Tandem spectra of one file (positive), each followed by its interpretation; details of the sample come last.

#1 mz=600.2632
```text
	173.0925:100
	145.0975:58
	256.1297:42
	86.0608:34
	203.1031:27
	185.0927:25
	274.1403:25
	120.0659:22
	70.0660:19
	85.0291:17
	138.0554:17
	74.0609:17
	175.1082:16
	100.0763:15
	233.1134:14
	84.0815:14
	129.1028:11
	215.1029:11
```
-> Best ion formula, uncertain: C24H38N7O11+. This spectrum alone may not be enough to confirm it. Observed at 420 s.
Annotated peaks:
70.0660 C4H8N+
74.0609 C3H8NO+
84.0815 C5H10N+
85.0291 C4H5O2+
86.0608 C4H8NO+
100.0763 C5H10NO+
120.0659 C4H10NO3+
129.1028 C6H13N2O+
138.0554 C7H8NO2+
145.0975 C6H13N2O2+
173.0925 C7H13N2O3+
175.1082 C7H15N2O3+
185.0927 C8H13N2O3+
203.1031 C8H15N2O4+
215.1029 C9H15N2O4+
233.1134 C9H17N2O5+
256.1297 C11H18N3O4+
274.1403 C11H20N3O5+

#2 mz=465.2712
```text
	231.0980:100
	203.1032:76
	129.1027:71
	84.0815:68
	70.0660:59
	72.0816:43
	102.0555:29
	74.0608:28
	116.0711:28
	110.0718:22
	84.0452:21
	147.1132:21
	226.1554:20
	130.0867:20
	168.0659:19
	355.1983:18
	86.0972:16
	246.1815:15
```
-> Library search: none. Ranked ion formulas (unconfirmed): C23H37N4O6+ 0.20. Fragments with one fitting formula: 147.1132 C6H15N2O2+, 116.0711 C5H10NO2+, 110.0718 C5H8N3+, 102.0555 C4H8NO2+, 86.0972 C5H12N+, 84.0815 C5H10N+, 84.0452 C4H6NO+, 74.0608 C3H8NO+, 72.0816 C4H10N+, 70.0660 C4H8N+. Observed at 422 s.

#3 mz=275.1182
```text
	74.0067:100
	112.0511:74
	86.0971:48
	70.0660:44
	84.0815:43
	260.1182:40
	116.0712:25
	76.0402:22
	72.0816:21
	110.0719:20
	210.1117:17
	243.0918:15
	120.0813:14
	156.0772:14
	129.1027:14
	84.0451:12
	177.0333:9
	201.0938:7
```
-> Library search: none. Ranked ion formulas (unconfirmed): C10H19N4O3S+ 0.12. Precursor loses CH4O to 243.0918. Fragments with one fitting formula: 156.0772 C6H10N3O2+, 120.0813 C8H10N+, 116.0712 C5H10NO2+, 112.0511 C4H6N3O+, 110.0719 C5H8N3+, 86.0971 C5H12N+, 84.0815 C5H10N+, 84.0451 C4H6NO+, 76.0402 C2H6NO2+, 72.0816 C4H10N+, 70.0660 C4H8N+. Observed at 427 s.

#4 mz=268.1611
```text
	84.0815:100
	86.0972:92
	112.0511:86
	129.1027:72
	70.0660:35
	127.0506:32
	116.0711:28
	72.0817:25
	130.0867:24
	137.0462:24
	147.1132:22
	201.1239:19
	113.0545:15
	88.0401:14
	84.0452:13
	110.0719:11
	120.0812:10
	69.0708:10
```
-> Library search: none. Formula: undetermined. Fragments with one fitting formula: 110.0719 C5H8N3+. Observed at 428 s.

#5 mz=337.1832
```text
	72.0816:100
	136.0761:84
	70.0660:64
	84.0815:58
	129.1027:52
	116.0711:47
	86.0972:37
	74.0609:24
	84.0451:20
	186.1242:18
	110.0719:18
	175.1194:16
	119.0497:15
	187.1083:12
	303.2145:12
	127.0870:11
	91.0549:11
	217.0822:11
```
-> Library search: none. Formula: undetermined. Fragments with one fitting formula: 116.0711 C5H10NO2+, 110.0719 C5H8N3+, 91.0549 C7H7+, 86.0972 C5H12N+, 84.0815 C5H10N+, 84.0451 C4H6NO+, 74.0609 C3H8NO+, 72.0816 C4H10N+, 70.0660 C4H8N+. Observed at 429 s.

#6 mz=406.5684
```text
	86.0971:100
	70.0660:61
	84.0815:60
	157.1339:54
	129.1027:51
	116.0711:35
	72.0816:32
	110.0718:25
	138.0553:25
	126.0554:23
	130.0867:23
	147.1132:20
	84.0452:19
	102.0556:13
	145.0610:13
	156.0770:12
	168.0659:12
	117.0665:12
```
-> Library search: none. Formula: undetermined. Fragments with one fitting formula: 156.0770 C6H10N3O2+, 147.1132 C6H15N2O2+, 145.0610 C5H9N2O3+, 117.0665 C4H9N2O2+, 116.0711 C5H10NO2+, 110.0718 C5H8N3+, 102.0556 C4H8NO2+, 86.0971 C5H12N+, 84.0815 C5H10N+, 84.0452 C4H6NO+, 72.0816 C4H10N+, 70.0660 C4H8N+. Observed at 430 s.

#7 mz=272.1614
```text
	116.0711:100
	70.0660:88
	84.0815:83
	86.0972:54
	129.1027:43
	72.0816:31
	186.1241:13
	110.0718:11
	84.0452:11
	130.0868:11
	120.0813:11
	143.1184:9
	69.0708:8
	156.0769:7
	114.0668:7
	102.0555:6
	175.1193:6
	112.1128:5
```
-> Likely formula C12H21N3O4 ([M+H]+, ion C12H22N3O4+). Observed at 433 s.
Annotated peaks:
69.0708 C5H9+
70.0660 C4H8N+
72.0816 C4H10N+
84.0452 C4H6NO+ (loss of C8H16N2O3)
84.0815 C5H10N+ (loss of C7H12N2O4)
86.0972 C5H12N+ (loss of C7H10N2O4)
102.0555 C4H8NO2+ (loss of C8H14N2O2)
110.0718 C5H8N3+ (loss of C7H14O4)
112.1128 C7H14N+ (loss of C5H8N2O4)
114.0668 C4H8N3O+ (loss of C8H14O3)
116.0711 C5H10NO2+ (loss of C7H12N2O2)
120.0813 C8H10N+ (loss of C4H12N2O4)
129.1027 C6H13N2O+ (loss of C6H9NO3)
130.0868 C6H12NO2+ (loss of C6H10N2O2)
143.1184 C7H15N2O+ (loss of C5H7NO3)
156.0769 C6H10N3O2+ (loss of C6H12O2)
186.1241 C8H16N3O2+ (loss of C4H6O2)
Ranked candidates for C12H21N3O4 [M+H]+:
Gly-Val-Pro, CC(C)C(NC(=O)CN)C(=O)N1CCCC1C(=O)O (0.08)
CCC(C)C(NC(N)=O)C(=O)N1CCCC1C(=O)O (in silico) (0.03)
something else (0.89)

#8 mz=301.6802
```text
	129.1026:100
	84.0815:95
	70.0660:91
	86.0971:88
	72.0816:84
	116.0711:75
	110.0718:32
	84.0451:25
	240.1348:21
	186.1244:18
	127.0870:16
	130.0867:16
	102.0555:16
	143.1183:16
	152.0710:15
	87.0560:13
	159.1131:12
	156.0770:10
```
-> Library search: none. Formula: undetermined. Fragments with one fitting formula: 87.0560 C3H7N2O+, 86.0971 C5H12N+, 84.0815 C5H10N+, 84.0451 C4H6NO+, 72.0816 C4H10N+, 70.0660 C4H8N+. Observed at 434 s.

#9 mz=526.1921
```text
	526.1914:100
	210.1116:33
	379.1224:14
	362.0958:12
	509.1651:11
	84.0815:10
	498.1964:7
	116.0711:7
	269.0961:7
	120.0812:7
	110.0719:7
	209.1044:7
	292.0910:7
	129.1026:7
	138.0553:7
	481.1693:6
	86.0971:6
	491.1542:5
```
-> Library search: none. Ranked ion formulas (unconfirmed): C29H28N5O3S+ 0.22. Fragments with one fitting formula: 120.0812 C8H10N+, 116.0711 C5H10NO2+, 110.0719 C5H8N3+, 86.0971 C5H12N+, 84.0815 C5H10N+. Observed at 441 s.

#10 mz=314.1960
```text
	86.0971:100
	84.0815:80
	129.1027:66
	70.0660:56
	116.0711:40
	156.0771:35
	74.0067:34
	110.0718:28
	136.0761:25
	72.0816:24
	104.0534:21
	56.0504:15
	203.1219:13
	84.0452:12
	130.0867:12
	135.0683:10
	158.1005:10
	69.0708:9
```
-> Best ion formula, uncertain: C16H28NO5+. This spectrum alone may not be enough to confirm it. Observed at 442 s.
Annotated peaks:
69.0708 C5H9+

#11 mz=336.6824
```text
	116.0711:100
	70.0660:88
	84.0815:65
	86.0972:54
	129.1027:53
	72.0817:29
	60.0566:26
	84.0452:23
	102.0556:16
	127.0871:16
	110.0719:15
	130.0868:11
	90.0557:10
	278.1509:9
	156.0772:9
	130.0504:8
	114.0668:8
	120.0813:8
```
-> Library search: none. Formula: undetermined. Fragments with one fitting formula: 130.0868 C6H12NO2+, 130.0504 C5H8NO3+, 127.0871 C6H11N2O+, 120.0813 C8H10N+, 116.0711 C5H10NO2+, 114.0668 C4H8N3O+, 110.0719 C5H8N3+, 102.0556 C4H8NO2+, 90.0557 C3H8NO2+, 86.0972 C5H12N+, 84.0815 C5H10N+, 84.0452 C4H6NO+, 72.0817 C4H10N+, 70.0660 C4H8N+. Observed at 444 s.

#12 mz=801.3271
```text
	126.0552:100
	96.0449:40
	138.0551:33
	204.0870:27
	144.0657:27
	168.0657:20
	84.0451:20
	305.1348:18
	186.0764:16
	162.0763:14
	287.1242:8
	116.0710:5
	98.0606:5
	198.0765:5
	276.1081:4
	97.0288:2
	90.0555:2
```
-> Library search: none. Formula: undetermined. Fragments with one fitting formula: 144.0657 C6H10NO3+, 116.0710 C5H10NO2+, 98.0606 C5H8NO+, 96.0449 C5H6NO+, 84.0451 C4H6NO+. Observed at 445 s.

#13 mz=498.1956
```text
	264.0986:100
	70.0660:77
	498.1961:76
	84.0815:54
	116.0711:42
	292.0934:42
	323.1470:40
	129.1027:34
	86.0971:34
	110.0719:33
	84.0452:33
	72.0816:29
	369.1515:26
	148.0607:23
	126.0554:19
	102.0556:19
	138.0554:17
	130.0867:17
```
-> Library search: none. Formula: undetermined. Fragments with one fitting formula: 116.0711 C5H10NO2+, 110.0719 C5H8N3+, 102.0556 C4H8NO2+, 86.0971 C5H12N+, 84.0815 C5H10N+, 84.0452 C4H6NO+, 72.0816 C4H10N+, 70.0660 C4H8N+. Observed at 447 s.

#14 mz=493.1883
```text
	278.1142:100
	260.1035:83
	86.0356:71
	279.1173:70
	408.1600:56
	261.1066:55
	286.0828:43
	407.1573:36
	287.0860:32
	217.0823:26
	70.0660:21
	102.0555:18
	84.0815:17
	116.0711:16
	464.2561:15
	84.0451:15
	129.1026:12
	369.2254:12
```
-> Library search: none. Formula: undetermined. Fragments with one fitting formula: 116.0711 C5H10NO2+, 102.0555 C4H8NO2+, 84.0815 C5H10N+, 84.0451 C4H6NO+, 70.0660 C4H8N+. Observed at 448 s.

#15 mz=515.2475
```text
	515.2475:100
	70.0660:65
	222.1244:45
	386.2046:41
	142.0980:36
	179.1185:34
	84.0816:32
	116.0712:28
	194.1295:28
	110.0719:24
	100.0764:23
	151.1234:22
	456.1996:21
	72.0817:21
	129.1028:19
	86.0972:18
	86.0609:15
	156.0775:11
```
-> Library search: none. Formula: undetermined. Precursor loses C5H7NO3 to 386.2046. Fragments with one fitting formula: 156.0775 C6H10N3O2+, 151.1234 C9H15N2+, 142.0980 C6H12N3O+, 129.1028 C6H13N2O+, 116.0712 C5H10NO2+, 110.0719 C5H8N3+, 100.0764 C5H10NO+, 86.0972 C5H12N+, 86.0609 C4H8NO+, 84.0816 C5H10N+, 72.0817 C4H10N+, 70.0660 C4H8N+. Observed at 448 s.

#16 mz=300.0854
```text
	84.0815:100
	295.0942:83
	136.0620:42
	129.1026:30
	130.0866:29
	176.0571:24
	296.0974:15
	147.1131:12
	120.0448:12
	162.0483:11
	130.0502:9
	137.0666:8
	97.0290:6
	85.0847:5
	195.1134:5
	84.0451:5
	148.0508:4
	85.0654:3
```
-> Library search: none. Formula: undetermined. Fragments with one fitting formula: 147.1131 C6H15N2O2+, 130.0502 C5H8NO3+, 97.0290 C5H5O2+, 84.0815 C5H10N+. Observed at 450 s.

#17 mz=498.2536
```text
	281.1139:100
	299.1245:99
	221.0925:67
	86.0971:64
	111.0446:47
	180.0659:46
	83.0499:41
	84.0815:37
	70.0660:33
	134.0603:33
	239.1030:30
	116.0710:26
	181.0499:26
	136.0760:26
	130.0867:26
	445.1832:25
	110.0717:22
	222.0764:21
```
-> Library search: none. Formula: undetermined. Fragments with one fitting formula: 116.0710 C5H10NO2+, 111.0446 C6H7O2+, 110.0717 C5H8N3+, 86.0971 C5H12N+, 84.0815 C5H10N+, 83.0499 C5H7O+, 70.0660 C4H8N+. Observed at 452 s.

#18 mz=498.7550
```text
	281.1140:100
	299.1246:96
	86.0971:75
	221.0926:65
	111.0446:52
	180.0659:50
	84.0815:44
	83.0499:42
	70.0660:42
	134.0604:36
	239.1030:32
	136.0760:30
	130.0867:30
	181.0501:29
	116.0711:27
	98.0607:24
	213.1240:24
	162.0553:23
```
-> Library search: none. Formula: undetermined. Fragments with one fitting formula: 116.0711 C5H10NO2+, 111.0446 C6H7O2+, 98.0607 C5H8NO+, 86.0971 C5H12N+, 84.0815 C5H10N+, 83.0499 C5H7O+, 70.0660 C4H8N+. Observed at 453 s.

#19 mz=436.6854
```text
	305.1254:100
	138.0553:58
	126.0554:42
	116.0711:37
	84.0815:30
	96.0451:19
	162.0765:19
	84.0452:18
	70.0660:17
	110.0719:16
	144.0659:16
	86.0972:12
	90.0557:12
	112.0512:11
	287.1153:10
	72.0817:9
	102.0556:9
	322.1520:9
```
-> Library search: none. Formula: undetermined. Fragments with one fitting formula: 144.0659 C6H10NO3+, 116.0711 C5H10NO2+, 112.0512 C4H6N3O+, 110.0719 C5H8N3+, 102.0556 C4H8NO2+, 96.0451 C5H6NO+, 90.0557 C3H8NO2+, 86.0972 C5H12N+, 84.0815 C5H10N+, 84.0452 C4H6NO+, 72.0817 C4H10N+, 70.0660 C4H8N+. Observed at 455 s.

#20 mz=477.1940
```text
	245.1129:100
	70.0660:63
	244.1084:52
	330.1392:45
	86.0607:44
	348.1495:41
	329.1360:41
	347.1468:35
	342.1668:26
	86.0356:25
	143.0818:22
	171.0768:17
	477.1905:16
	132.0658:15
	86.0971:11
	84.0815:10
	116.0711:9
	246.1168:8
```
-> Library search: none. Ranked ion formulas (unconfirmed): C17H29N6O10+ 0.08. Fragments with one fitting formula: 171.0768 C7H11N2O3+, 143.0818 C6H11N2O2+, 132.0658 C5H10NO3+, 116.0711 C5H10NO2+, 86.0971 C5H12N+, 86.0607 C4H8NO+, 84.0815 C5H10N+, 70.0660 C4H8N+. Observed at 456 s.

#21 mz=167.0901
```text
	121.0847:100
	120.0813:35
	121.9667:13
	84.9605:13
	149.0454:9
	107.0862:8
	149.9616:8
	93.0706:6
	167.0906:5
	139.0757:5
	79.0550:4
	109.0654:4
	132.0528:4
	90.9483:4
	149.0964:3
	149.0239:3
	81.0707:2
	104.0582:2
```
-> The ion is C9H12NO2+. The selected precursor is its M+1 isotope peak. Observed at 459 s.

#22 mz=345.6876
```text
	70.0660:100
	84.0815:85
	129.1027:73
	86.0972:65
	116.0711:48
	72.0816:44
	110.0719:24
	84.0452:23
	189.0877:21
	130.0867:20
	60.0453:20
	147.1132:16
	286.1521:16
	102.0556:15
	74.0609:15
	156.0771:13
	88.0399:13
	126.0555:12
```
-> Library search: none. Formula: undetermined. Fragments with one fitting formula: 126.0555 C6H8NO2+, 116.0711 C5H10NO2+, 110.0719 C5H8N3+, 102.0556 C4H8NO2+, 88.0399 C3H6NO2+, 86.0972 C5H12N+, 84.0815 C5H10N+, 84.0452 C4H6NO+, 74.0609 C3H8NO+, 72.0816 C4H10N+, 70.0660 C4H8N+, 60.0453 C2H6NO+. Observed at 461 s.

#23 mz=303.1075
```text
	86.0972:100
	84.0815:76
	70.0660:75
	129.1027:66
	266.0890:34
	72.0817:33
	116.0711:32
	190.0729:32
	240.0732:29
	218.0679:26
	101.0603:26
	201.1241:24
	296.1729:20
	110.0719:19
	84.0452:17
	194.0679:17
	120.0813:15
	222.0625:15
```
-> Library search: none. Formula: undetermined. Fragments with one fitting formula: 120.0813 C8H10N+, 116.0711 C5H10NO2+, 110.0719 C5H8N3+, 101.0603 C5H9O2+, 86.0972 C5H12N+, 84.0815 C5H10N+, 84.0452 C4H6NO+, 72.0817 C4H10N+, 70.0660 C4H8N+. Observed at 470 s.

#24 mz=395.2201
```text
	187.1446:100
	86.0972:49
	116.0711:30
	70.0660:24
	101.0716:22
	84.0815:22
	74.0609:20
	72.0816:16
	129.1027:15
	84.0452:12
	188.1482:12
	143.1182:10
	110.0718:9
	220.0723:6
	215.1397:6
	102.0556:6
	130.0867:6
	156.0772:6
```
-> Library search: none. Ranked ion formulas (unconfirmed): C21H27N6O2+ 0.16. Fragments with one fitting formula: 156.0772 C6H10N3O2+, 116.0711 C5H10NO2+, 110.0718 C5H8N3+, 102.0556 C4H8NO2+, 101.0716 C4H9N2O+, 86.0972 C5H12N+, 84.0815 C5H10N+, 84.0452 C4H6NO+, 74.0609 C3H8NO+, 72.0816 C4H10N+, 70.0660 C4H8N+. Observed at 470 s.

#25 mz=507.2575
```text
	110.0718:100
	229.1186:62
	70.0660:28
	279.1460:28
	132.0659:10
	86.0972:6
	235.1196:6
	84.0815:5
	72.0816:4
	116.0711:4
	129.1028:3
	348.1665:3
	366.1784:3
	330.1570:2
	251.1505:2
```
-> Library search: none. Ranked ion formulas (unconfirmed): C23H35N6O7+ 0.08. Fragments with one fitting formula: 132.0659 C5H10NO3+, 110.0718 C5H8N3+, 86.0972 C5H12N+, 84.0815 C5H10N+, 70.0660 C4H8N+. Observed at 476 s.

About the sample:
Sample origin: Mus musculus
Acquired on: Q-Exactive
Study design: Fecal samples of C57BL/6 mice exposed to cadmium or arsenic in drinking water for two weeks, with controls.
Run details: time: 2 weeks exposure; strain: C57BL/6; method: nanoLC Q-Exactive positive DDA; medium: drinking water; material: feces
Title: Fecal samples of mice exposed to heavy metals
